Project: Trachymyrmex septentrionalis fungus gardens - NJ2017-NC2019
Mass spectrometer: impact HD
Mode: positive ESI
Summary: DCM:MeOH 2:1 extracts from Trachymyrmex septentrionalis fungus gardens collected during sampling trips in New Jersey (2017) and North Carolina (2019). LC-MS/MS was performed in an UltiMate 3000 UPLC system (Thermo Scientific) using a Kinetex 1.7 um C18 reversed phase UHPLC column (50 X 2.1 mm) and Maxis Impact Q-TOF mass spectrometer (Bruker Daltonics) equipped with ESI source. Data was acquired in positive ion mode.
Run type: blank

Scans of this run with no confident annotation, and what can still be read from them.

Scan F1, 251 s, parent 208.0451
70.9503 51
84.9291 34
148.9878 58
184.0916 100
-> Likely inorganic or metal-containing ion. (p = 0.65)

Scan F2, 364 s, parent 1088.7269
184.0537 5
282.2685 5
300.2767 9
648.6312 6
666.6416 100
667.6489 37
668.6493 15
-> Best ion formula, uncertain: C54H107NO18P+.

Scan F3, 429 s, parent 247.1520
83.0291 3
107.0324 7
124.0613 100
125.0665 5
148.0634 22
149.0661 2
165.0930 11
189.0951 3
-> No formula scored well. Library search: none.

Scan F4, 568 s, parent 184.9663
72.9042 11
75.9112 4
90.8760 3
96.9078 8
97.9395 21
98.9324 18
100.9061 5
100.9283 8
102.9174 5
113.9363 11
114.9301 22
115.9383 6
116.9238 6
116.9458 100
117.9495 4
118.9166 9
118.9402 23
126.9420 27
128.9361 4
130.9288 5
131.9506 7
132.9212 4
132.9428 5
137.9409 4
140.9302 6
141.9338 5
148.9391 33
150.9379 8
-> Likely inorganic or metal-containing ion. (p = 0.80)
